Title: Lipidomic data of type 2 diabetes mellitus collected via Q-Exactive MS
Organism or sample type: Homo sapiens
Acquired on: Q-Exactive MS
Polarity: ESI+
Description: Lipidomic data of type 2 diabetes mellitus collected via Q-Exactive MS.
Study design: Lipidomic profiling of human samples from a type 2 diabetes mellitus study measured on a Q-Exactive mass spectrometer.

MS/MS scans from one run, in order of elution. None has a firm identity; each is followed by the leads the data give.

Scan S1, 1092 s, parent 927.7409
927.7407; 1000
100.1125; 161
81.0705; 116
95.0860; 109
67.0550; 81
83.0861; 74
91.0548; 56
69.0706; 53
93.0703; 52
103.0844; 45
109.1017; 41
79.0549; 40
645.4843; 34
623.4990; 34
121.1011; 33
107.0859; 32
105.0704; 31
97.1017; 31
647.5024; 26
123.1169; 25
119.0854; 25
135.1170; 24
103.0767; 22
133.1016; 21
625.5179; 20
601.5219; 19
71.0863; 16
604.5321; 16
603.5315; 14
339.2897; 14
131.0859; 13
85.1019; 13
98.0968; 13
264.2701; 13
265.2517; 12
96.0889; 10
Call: Composition C59H100NaO6+; not identified further. Likely class: Glycerolipids.
Peaks: 927.7407 C59H100NaO6+ precursor | 647.5024 C41H68NaO4+ | 625.5179 C39H70NaO4+ | 601.5219 C39H69O4+ | 339.2897 C21H39O3+ | 265.2517 C16H34NaO+ | 135.1170 C10H15+ | 133.1016 C10H13+ | 131.0859 C10H11+ | 123.1169 C9H15+ | 121.1011 C9H13+ | 119.0854 C9H11+ | 109.1017 C8H13+ | 107.0859 C8H11+ | 105.0704 C8H9+ | 103.0767 C5H11O2+ | 97.1017 C7H13+ | 95.0860 C7H11+ | 93.0703 C7H9+ | 91.0548 C7H7+ | 85.1019 C6H13+ | 83.0861 C6H11+ | 81.0705 C6H9+ | 79.0549 C6H7+ | 71.0863 C5H11+ | 69.0706 C5H9+ | 67.0550 C5H7+

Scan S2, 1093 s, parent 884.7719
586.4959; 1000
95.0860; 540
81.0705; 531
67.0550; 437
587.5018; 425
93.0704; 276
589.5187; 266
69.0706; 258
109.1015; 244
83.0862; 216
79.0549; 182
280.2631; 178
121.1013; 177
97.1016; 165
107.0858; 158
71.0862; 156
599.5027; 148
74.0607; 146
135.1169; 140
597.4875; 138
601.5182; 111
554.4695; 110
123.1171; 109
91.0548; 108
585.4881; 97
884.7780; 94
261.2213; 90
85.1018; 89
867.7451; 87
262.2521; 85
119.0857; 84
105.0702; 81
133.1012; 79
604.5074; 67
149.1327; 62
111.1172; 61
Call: Tentative composition C56H102NO6+.
Peaks: 884.7780 C56H102NO6+ precursor | 867.7451 C56H99O6+ | 586.4959 C38H66O4+• | 585.4881 C38H65O4+ | 554.4695 C37H62O3+• | 261.2213 C18H29O+ | 149.1327 C11H17+ | 135.1169 C10H15+ | 133.1012 C10H13+ | 123.1171 C9H15+ | 121.1013 C9H13+ | 119.0857 C9H11+ | 111.1172 C8H15+ | 109.1015 C8H13+ | 107.0858 C8H11+ | 105.0702 C8H9+ | 97.1016 C7H13+ | 95.0860 C7H11+ | 93.0704 C7H9+ | 91.0548 C7H7+ | 85.1018 C6H13+ | 83.0862 C6H11+ | 81.0705 C6H9+ | 79.0549 C6H7+ | 71.0862 C5H11+ | 69.0706 C5H9+ | 67.0550 C5H7+

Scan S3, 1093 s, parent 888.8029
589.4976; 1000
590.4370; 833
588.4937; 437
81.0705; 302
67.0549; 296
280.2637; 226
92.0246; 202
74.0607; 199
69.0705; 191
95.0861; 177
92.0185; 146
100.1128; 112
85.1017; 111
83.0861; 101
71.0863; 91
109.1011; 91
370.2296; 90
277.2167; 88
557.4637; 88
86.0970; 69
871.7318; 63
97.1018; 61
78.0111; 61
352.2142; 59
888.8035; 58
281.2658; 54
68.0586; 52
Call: Tentative composition C56H106NO6+. This scan alone may not settle the call.

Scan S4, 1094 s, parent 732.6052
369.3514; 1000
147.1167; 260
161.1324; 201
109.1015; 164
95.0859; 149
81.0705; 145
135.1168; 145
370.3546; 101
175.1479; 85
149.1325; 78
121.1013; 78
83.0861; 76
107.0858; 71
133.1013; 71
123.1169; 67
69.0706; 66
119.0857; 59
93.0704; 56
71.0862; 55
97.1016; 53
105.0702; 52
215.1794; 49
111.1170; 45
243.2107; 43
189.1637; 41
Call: Fragments with one fitting formula: 149.1325 C11H17+, 135.1168 C10H15+, 133.1013 C10H13+, 123.1169 C9H15+, 121.1013 C9H13+, 119.0857 C9H11+, 109.1015 C8H13+, 107.0858 C8H11+, 105.0702 C8H9+, 97.1016 C7H13+, 95.0859 C7H11+, 93.0704 C7H9+, 83.0861 C6H11+, 81.0705 C6H9+, 71.0862 C5H11+, 69.0706 C5H9+.

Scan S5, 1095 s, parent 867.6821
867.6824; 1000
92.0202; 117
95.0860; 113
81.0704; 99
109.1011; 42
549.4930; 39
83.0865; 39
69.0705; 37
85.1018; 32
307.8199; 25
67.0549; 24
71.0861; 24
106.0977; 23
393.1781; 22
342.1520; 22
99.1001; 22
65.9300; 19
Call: Tentative composition C51H96O8P+. This scan alone may not settle the call.
Peaks: 867.6824 C51H96O8P+ precursor | 109.1011 C8H13+ | 95.0860 C7H11+ | 85.1018 C6H13+ | 83.0865 C6H11+ | 81.0704 C6H9+ | 71.0861 C5H11+ | 69.0705 C5H9+ | 67.0549 C5H7+
Candidates for C51H95O8P [M+H]+, with the chance of each: CCC=CCC=CCC=CCCCCCCCCCC(=O)OC(COC(=O)CCCCCCCCCCCCCCCCCCCCCCCCCC)COP(=O)(O)OC (8%) | CCCCCC=CCC=CCC=CCCCCCCCCC(=O)OC(COC(=O)CCCCCCCCCCCCCCCCCCCCCCC)COP(=O)(O)OCC (6%) | CCC=CCC=CCC=CCCCCCCCCCC(=O)OC(COC(=O)CCCCCCCCCCCCCCCCCCCCCCCCC)COP(=O)(O)OCC (5%) | CCCCCC=CCC=CCC=CCCCCCCCCC(=O)OC(COC(=O)CCCCCCCCCCCCCCCCCCCCCCCC)COP(=O)(O)OC (4%) | not listed (77%)

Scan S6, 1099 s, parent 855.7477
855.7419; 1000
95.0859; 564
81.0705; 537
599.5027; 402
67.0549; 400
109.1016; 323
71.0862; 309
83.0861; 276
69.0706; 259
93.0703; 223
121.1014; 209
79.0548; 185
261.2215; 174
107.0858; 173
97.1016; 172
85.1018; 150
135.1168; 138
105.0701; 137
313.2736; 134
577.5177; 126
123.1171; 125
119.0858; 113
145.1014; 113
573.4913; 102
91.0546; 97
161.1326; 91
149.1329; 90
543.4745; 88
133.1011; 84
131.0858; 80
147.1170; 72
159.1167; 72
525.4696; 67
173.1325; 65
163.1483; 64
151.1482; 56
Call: Fragments with one fitting formula: 163.1483 C12H19+, 161.1326 C12H17+, 151.1482 C11H19+, 149.1329 C11H17+, 147.1170 C11H15+, 145.1014 C11H13+, 135.1168 C10H15+, 133.1011 C10H13+, 131.0858 C10H11+, 123.1171 C9H15+, 121.1014 C9H13+, 119.0858 C9H11+, 109.1016 C8H13+, 107.0858 C8H11+, 105.0701 C8H9+, 97.1016 C7H13+, 95.0859 C7H11+, 93.0703 C7H9+, 91.0546 C7H7+, 85.1018 C6H13+, 83.0861 C6H11+, 81.0705 C6H9+, 79.0548 C6H7+, 71.0862 C5H11+, 69.0706 C5H9+, 67.0549 C5H7+.

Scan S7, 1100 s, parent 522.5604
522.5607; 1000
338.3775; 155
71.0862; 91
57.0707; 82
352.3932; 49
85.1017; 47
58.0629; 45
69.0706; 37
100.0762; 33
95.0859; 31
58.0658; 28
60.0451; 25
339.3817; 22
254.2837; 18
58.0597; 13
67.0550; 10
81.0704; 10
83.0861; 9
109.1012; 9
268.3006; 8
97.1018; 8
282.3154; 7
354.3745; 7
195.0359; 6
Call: Fragments with one fitting formula: 109.1012 C8H13+, 100.0762 C5H10NO+, 97.1018 C7H13+, 95.0859 C7H11+, 85.1017 C6H13+, 83.0861 C6H11+, 81.0704 C6H9+, 71.0862 C5H11+, 69.0706 C5H9+, 60.0451 C2H6NO+, 58.0658 C3H8N+.

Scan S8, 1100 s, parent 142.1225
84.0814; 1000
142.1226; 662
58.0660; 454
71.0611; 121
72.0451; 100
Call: Ion C8H16NO+, likely [M+H]+ of C8H15NO; structure open.
Peaks: 142.1226 C8H16NO+ precursor | 84.0814 C5H10N+ | 72.0451 C3H6NO+ | 58.0660 C3H8N+
